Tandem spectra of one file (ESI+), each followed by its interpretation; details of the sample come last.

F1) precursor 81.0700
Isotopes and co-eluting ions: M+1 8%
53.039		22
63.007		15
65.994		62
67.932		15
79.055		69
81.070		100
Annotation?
Losses from the precursor: C2H4 to 53.039. Composition C6H9+; not identified further. This scan alone may not settle the call. RT 103 s. Collision energy 35.

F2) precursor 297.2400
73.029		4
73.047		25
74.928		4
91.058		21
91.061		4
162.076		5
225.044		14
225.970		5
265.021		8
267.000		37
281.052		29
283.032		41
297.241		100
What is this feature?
Composition C16H34NaO3+; not identified further. This ion alone may not settle the call. Some main peaks are unassigned, so the spectrum may be mixed. The spectrum may be mixed. RT 103 s. Collision energy 35.

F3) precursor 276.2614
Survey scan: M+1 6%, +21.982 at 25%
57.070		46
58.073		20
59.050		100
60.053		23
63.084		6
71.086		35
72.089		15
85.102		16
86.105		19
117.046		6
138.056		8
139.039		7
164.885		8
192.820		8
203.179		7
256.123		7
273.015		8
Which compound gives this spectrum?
Likely formula C16H34O3 ([M+H]+, ion C16H35O3+). What was isolated is the M+1 isotope of that ion. RT 103 s. Collision energy 35.

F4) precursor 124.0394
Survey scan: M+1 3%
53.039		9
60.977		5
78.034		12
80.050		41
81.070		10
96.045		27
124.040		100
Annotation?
Losses from the precursor: CO to 96.045, CO2 to 80.050, CH2O2 to 78.034. Assigned ions: 96.045 C5H6NO+, 80.050 C5H6N+. [M+H]+ of C6H5NO2, probably nicotinic acid, O=C(O)c1cccnc1. Likely class: Pyridines and derivatives. RT 103 s. Collision energy 35.
Ranked candidates for C6H5NO2 [M+H]+: 0.74 nicotinic acid, O=C(O)c1cccnc1; 0.07 Isonicotinic acid, O=C(O)c1ccncc1; 0.03 1,4-dihydrofuro[3,4-b]pyrrol-6-one, O=C1OCc2cc[nH]c21; 0.16 something else

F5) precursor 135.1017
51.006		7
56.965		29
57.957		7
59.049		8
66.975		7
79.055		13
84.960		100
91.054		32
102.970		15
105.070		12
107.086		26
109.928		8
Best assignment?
Ion formula probably C6H15O3+. Some main peaks are unassigned, so the spectrum may be mixed. The spectrum may be mixed. RT 103 s. Collision energy 35.

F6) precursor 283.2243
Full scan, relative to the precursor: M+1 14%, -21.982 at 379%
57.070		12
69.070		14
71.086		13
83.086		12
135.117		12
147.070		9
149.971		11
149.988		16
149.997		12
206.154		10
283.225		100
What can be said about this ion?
Likely formula C15H32O3 ([M+Na]+, ion C15H32NaO3+). Likely class: Organooxygen compounds. This ion alone may not settle the call. RT 103 s. Collision energy 35.

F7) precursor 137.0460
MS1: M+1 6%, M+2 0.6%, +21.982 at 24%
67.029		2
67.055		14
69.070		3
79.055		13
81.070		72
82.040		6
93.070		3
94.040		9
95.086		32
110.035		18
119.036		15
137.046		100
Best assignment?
Losses from the precursor: H2O to 119.036, HCN to 110.035, HNCO to 94.040. Likely formula C5H4N4O ([M+H]+, ion C5H5N4O+). RT 104 s. Collision energy 35.

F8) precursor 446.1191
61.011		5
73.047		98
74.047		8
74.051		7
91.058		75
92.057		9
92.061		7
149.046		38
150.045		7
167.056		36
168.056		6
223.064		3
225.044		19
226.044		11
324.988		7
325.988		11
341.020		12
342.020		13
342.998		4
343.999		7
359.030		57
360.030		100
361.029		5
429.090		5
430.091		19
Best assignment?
Likely siloxane background ion. RT 104 s. Collision energy 35.

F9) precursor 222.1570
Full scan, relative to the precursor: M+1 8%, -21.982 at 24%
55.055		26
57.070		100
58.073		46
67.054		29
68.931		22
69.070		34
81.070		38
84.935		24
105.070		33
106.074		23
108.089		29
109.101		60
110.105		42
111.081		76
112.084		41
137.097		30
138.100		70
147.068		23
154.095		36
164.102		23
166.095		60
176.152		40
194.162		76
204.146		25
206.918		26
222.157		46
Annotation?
Losses from the precursor: CO to 194.162, CH2O2 to 176.152, C4H8 to 166.095, C5H8 to 154.095. Composition C14H21O2+; not identified further. What was isolated is the M+1 isotope of that ion. RT 105 s. Collision energy 35.

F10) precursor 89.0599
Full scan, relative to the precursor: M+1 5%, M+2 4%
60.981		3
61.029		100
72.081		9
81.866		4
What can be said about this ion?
Losses from the precursor: C2H4 to 61.029. Likely formula C4H8O2 ([M+H]+, ion C4H9O2+). RT 105 s. Collision energy 35.
Ranked candidates for C4H8O2 [M+H]+: 0.36 Ethyl acetate, CCOC(C)=O; 0.09 Isopropyl formate, CC(C)OC=O; 0.03 1,3-Dioxane, C1COCOC1; 0.52 something else

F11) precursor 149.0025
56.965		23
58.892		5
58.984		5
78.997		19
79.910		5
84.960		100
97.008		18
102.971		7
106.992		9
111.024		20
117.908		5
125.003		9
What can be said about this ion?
Reads as calcium adduct ion (CaC5H5N2O+). The spectrum may be mixed. RT 105 s. Collision energy 35.

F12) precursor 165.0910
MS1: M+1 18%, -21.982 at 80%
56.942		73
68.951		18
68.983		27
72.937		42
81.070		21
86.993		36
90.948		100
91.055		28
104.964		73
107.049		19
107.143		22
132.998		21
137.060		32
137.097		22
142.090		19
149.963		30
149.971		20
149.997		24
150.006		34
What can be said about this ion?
Losses from the precursor: CO to 137.097, C2H4 to 137.060. Main product ions: 137.097 C9H13O+, 137.060 C8H9O2+, 91.055 C7H7+. Ion formula probably C10H13O2+. Some main peaks are unassigned, so the spectrum may be mixed. RT 105 s. Collision energy 35.

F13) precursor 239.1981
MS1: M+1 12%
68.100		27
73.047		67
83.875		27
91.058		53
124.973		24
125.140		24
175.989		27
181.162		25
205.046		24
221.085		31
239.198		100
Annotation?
Likely siloxane background ion. This scan alone may not settle the call. RT 106 s. Collision energy 35.

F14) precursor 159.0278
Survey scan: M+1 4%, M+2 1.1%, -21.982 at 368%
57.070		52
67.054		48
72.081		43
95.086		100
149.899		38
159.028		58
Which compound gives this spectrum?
Composition C5H4N4NaO+; not identified further. This ion alone may not settle the call. Some main peaks are unassigned, so the spectrum may be mixed. RT 106 s. Collision energy 35.

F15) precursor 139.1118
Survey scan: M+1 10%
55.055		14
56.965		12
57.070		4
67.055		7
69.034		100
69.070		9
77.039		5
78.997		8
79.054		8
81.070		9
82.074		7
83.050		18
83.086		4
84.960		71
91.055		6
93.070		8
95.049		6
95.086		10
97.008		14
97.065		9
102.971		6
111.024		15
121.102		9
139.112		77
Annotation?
Losses from the precursor: C4H8 to 83.050. Main product ions: 83.050 C5H7O+, 69.034 C4H5O+, 55.055 C4H7+. Likely formula C9H14O ([M+H]+, ion C9H15O+). Likely class: Organooxygen compounds. RT 106 s. Collision energy 35.
Ranked candidates for C9H14O [M+H]+: 0.49 Isophorone, CC1=CC(=O)CC(C)(C)C1; 0.09 3,4,5-trimethylcyclohex-2-en-1-one, CC1=CC(=O)CC(C)C1C; 0.05 3,5-dimethylcyclohept-2-en-1-one, CC1=CC(=O)CCC(C)C1; 0.05 5-ethyl-3-methylcyclohex-2-en-1-one, CCC1CC(=O)C=C(C)C1; 0.32 something else

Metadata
Organism: Vibrio cholerae
Acquired on: Thermo Fusion Orbitrap
Sample: material: bacterial cells; strain: N16961 background; method: rp pos; sample source: Bacterial origin; factor: mutanat
Project: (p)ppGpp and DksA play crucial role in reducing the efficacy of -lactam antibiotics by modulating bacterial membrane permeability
